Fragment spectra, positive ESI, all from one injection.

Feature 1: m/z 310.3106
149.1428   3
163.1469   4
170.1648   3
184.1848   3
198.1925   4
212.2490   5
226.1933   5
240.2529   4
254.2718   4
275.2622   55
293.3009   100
Ion formula probably C20H40NO+. Some main peaks are unassigned, so the spectrum may be mixed. It comes off at 689 s.

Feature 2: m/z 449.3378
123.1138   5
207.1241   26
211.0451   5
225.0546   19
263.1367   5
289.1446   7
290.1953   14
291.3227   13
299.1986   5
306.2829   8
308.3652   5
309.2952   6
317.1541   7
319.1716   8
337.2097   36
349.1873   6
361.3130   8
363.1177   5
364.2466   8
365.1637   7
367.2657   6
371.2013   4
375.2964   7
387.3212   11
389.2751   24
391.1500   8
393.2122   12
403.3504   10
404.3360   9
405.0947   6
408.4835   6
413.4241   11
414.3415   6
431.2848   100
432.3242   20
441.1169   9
Ion formula probably C26H45N2O4+. This scan alone may not settle the call. It comes off at 688 s.

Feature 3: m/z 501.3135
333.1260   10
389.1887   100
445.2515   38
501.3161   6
Likely formula C30H45O4P ([M+H]+, ion C30H46O4P+). Estimated probability 0.78. It comes off at 675 s.
Annotated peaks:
501.3161: precursor
445.2515: C26H38O4P+
389.1887: C22H30O4P+
333.1260: C18H22O4P+
Possible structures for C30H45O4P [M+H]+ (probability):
22% CC1c2cc(C(C)(C)C)cc(C(C)(C)C)c2OP(=O)(O)Oc2c1cc(C(C)(C)C)cc2C(C)(C)C
6% Cc1c(C(C)(C)C)cc(C(C)(C)C)c2c1-c1c(C)c(C(C)(C)C)cc(C(C)(C)C)c1OP(=O)(O)O2
4% CC(C)(C)c1cc2c(c(C(C)(C)C)c1)OP(=O)(O)Oc1c(cc(C(C)(C)C)cc1C(C)(C)C)CC2
68% other

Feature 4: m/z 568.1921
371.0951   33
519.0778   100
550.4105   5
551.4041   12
Reads as siloxane background ion. This scan alone may not settle the call. Estimated probability 0.93. It comes off at 665 s.

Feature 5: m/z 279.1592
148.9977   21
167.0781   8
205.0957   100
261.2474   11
Composition C16H23O4+; not identified further. This scan alone may not settle the call. Some main peaks are unassigned, so the spectrum may be mixed. It comes off at 662 s.

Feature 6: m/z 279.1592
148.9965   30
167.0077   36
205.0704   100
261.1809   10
Composition C16H23O4+; not identified further. This scan alone may not settle the call. Some main peaks are unassigned, so the spectrum may be mixed. It comes off at 694 s.

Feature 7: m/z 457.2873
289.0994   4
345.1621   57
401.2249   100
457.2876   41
Likely formula C28H41O3P ([M+H]+, ion C28H42O3P+). Estimated probability 0.71. It comes off at 736 s.
Annotated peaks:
457.2876: precursor
401.2249: C24H34O3P+
345.1621: C20H26O3P+
289.0994: C16H18O3P+
Possible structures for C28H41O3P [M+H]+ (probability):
27% CC(C)(C)c1cc(C(C)(C)C)c2op(O)oc3c(C(C)(C)C)cc(C(C)(C)C)cc3c2c1
73% other

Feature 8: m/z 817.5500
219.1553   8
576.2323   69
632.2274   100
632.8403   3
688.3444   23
Ion formula probably C48H73N4O7+. This scan alone may not settle the call. Some main peaks are unassigned, so the spectrum may be mixed. It comes off at 717 s.

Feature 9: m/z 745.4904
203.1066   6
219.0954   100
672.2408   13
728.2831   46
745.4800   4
Ion formula probably C44H65N4O6+. Another ion of the same compound would help confirm this. It comes off at 661 s.

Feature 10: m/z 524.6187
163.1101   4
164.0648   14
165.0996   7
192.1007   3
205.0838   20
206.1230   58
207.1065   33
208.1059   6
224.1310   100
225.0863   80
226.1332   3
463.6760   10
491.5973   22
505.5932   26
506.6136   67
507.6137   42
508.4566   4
Reads as inorganic or metal-containing ion. This scan alone may not settle the call. Estimated probability 0.78. It comes off at 712 s.

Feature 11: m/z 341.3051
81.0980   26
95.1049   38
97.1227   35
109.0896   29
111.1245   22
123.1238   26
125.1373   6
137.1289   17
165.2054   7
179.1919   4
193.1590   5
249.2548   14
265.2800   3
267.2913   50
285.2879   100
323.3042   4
Ion formula probably C21H41O3+. This scan alone may not settle the call. It comes off at 698 s.

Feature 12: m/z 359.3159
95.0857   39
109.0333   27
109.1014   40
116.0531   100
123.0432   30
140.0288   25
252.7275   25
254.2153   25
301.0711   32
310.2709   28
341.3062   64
Composition C21H43O4+; not identified further. This scan alone may not settle the call. It comes off at 698 s.

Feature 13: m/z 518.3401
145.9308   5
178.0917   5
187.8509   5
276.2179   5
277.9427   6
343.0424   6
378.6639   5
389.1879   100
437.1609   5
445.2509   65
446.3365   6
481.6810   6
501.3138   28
Ion formula probably C30H49NO4P+. Another ion of the same compound would help confirm this. Estimated probability 0.69. It comes off at 678 s.
Annotated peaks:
501.3138: C30H46O4P+
445.2509: C26H38O4P+
389.1879: C22H30O4P+

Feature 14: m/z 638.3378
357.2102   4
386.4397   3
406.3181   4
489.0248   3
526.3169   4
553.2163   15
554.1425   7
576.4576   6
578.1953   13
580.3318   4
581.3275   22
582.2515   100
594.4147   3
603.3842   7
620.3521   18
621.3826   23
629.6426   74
Ion formula probably C33H54NO7P2+. Another ion of the same compound would help confirm this. Some main peaks are unassigned, so the spectrum may be mixed. It comes off at 732 s.

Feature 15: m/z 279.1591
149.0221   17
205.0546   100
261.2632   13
Composition C16H23O4+; not identified further. This scan alone may not settle the call. Some main peaks are unassigned, so the spectrum may be mixed. It comes off at 641 s.

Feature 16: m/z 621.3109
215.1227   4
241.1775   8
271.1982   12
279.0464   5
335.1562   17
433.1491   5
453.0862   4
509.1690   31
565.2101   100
Composition C33H51O7P2+; not identified further. This scan alone may not settle the call. Some main peaks are unassigned, so the spectrum may be mixed. It comes off at 729 s.

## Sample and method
Instrument: LTQ Velos ETD
Method: LC-MS/MS lipidomics, positive mode
Run type: pooled QC
Title: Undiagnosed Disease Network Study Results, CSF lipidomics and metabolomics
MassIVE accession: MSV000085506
